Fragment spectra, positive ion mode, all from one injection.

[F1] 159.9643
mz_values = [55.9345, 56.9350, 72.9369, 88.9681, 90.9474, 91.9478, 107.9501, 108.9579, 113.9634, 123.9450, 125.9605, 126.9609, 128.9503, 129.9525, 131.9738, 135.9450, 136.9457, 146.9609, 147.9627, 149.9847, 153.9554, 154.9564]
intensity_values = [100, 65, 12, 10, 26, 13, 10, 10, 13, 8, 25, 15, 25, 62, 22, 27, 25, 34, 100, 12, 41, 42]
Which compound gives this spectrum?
Reads as inorganic or metal-containing ion. Estimated probability 0.80. Retention time: 302 s.

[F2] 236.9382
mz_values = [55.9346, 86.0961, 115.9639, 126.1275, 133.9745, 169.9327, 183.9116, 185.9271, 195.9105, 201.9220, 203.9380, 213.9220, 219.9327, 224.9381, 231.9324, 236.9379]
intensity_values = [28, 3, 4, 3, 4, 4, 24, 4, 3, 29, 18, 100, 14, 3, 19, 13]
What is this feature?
Reads as inorganic or metal-containing ion. Estimated probability 0.80. Retention time: 305 s.

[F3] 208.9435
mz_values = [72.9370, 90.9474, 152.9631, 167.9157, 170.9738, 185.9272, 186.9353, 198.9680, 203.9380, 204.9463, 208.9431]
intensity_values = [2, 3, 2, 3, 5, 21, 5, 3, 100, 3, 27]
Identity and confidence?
Reads as inorganic or metal-containing ion. Estimated probability 0.80. Retention time: 308 s.

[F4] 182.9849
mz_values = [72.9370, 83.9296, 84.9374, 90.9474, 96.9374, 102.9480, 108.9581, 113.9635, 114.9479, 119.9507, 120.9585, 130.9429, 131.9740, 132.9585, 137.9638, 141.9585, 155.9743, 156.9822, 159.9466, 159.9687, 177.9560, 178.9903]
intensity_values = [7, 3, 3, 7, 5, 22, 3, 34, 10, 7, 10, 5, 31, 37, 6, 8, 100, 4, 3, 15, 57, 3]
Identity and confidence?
Reads as inorganic or metal-containing ion. Estimated probability 0.80. Retention time: 309 s.

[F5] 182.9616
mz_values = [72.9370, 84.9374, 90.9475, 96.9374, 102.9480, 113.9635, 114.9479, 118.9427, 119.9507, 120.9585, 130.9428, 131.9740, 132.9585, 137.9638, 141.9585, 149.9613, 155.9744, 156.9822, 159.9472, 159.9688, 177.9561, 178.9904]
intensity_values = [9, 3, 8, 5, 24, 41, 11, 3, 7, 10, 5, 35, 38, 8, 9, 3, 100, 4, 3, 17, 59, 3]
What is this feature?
Reads as inorganic or metal-containing ion. Estimated probability 0.80. Retention time: 309 s.

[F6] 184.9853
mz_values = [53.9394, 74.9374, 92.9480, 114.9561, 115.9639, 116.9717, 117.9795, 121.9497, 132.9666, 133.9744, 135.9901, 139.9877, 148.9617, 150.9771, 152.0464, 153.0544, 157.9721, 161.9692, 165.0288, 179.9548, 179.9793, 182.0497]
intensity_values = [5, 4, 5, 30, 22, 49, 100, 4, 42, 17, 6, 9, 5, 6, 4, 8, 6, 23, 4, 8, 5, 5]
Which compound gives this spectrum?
Reads as inorganic or metal-containing ion. Estimated probability 0.80. Retention time: 309 s.

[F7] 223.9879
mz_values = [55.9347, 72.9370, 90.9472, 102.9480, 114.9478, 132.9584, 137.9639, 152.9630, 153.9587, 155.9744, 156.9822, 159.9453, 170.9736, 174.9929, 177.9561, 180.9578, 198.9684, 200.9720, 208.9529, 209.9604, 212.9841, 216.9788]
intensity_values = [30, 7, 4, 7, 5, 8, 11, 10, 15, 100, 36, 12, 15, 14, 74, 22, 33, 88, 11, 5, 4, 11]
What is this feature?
Reads as inorganic or metal-containing ion. Estimated probability 0.80. Retention time: 310 s.

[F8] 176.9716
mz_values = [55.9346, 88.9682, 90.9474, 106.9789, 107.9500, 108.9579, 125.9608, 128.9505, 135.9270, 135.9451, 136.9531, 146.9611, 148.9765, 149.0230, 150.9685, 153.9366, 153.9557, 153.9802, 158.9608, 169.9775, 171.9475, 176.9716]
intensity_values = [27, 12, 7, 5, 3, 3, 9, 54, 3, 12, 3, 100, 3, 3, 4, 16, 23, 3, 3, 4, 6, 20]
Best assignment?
Reads as inorganic or metal-containing ion. Estimated probability 0.80. Retention time: 310 s.

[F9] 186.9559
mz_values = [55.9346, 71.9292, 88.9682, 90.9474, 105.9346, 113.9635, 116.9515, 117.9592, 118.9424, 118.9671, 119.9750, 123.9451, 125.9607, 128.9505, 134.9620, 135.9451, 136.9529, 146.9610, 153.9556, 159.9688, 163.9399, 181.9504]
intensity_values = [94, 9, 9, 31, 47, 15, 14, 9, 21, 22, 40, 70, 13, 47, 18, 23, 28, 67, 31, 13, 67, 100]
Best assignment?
Reads as inorganic or metal-containing ion. Estimated probability 0.80. Retention time: 311 s.

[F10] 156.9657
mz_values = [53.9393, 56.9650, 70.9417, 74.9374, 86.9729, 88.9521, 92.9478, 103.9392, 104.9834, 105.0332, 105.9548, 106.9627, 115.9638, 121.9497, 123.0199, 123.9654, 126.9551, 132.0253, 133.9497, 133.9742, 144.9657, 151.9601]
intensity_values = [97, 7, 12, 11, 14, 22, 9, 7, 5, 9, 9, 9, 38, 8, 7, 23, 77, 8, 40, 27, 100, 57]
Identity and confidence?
Reads as inorganic or metal-containing ion. Estimated probability 0.80. Retention time: 315 s.

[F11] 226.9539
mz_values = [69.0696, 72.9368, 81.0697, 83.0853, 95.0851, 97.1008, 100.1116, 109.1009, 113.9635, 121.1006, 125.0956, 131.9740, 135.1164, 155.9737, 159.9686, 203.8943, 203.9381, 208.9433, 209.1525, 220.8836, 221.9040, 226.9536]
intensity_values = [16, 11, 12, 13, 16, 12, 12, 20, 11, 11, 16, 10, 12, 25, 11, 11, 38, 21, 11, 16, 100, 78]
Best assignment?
Neutral losses: H2O to 208.9433. No confident formula. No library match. Retention time: 317 s.

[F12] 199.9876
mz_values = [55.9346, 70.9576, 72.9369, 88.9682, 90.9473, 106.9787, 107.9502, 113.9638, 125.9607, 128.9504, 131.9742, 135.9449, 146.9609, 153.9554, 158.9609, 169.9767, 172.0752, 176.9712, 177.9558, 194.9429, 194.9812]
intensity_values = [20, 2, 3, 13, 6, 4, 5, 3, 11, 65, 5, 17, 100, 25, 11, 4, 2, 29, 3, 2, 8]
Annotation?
Reads as inorganic or metal-containing ion. Estimated probability 0.80. Retention time: 319 s.

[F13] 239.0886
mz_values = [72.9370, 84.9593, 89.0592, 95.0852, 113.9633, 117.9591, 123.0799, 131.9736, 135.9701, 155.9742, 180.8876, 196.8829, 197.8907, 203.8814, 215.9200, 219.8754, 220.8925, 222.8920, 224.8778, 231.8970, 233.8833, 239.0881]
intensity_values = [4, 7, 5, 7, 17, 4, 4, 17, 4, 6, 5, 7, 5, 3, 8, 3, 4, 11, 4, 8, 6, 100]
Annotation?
No confident formula. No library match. Retention time: 321 s.

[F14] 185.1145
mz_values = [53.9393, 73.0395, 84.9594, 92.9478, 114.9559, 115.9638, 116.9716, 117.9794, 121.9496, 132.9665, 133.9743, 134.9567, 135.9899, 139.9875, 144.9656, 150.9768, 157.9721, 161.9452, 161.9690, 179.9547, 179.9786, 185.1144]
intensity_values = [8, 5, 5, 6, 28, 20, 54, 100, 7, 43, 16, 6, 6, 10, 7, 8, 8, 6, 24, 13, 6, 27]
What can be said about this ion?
Reads as inorganic or metal-containing ion. Estimated probability 0.80. Retention time: 326 s.

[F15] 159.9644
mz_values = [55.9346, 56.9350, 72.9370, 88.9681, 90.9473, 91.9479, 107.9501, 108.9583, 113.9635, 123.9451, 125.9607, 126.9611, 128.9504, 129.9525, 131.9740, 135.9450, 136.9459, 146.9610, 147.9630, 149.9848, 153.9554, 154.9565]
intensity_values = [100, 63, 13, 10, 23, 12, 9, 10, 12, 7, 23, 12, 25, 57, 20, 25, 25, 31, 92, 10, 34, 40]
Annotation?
Reads as inorganic or metal-containing ion. Estimated probability 0.80. Retention time: 326 s.

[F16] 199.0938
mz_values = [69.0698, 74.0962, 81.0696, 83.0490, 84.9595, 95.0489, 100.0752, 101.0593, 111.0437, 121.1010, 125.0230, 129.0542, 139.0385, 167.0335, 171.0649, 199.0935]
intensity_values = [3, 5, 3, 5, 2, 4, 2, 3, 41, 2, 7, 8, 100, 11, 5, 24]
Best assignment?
Best ion formula, uncertain: C8H16NaO4+. Another ion of the same compound would help confirm this. Much of the strong signal is not assigned to this ion. Retention time: 330 s.

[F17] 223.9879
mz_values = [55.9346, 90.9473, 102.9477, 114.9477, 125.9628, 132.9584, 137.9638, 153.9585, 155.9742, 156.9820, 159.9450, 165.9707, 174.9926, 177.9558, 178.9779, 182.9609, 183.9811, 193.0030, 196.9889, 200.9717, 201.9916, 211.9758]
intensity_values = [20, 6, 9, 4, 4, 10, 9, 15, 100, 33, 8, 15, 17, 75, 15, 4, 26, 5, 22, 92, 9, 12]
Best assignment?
Reads as inorganic or metal-containing ion. Estimated probability 0.80. Retention time: 336 s.

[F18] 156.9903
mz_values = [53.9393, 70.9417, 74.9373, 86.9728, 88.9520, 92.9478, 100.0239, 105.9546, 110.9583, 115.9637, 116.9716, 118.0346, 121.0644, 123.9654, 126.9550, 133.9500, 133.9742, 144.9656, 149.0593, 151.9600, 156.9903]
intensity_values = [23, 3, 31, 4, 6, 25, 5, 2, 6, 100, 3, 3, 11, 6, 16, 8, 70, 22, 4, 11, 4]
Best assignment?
Reads as inorganic or metal-containing ion. Estimated probability 0.80. Retention time: 336 s.

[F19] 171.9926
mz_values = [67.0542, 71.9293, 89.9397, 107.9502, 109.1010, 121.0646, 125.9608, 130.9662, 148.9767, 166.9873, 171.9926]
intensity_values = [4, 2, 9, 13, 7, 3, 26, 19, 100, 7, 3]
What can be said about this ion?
Reads as inorganic or metal-containing ion. Estimated probability 0.80. Retention time: 337 s.

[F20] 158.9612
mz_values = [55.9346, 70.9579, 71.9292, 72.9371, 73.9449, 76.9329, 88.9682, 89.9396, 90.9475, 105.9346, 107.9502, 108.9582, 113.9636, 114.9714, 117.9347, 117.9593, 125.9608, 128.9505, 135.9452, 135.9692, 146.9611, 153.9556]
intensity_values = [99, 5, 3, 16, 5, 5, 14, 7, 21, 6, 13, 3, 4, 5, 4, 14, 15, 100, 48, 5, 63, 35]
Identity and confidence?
Reads as inorganic or metal-containing ion. Estimated probability 0.80. Retention time: 338 s.

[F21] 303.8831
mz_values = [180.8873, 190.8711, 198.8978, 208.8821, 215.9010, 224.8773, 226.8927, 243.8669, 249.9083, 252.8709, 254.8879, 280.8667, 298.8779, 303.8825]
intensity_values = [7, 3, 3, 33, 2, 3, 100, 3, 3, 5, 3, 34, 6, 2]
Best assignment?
Reads as inorganic or metal-containing ion. Estimated probability 0.80. Retention time: 343 s.

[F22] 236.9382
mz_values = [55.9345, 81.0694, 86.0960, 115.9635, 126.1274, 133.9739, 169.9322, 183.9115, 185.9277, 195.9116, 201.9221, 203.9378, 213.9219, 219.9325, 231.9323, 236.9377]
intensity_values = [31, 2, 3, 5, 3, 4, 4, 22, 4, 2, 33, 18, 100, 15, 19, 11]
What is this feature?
Reads as inorganic or metal-containing ion. Estimated probability 0.80. Retention time: 346 s.

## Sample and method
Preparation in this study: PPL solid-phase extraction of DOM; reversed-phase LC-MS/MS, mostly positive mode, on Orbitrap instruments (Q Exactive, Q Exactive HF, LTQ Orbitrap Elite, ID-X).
Run type: pooled QC
Method: laboratory 16
Dataset: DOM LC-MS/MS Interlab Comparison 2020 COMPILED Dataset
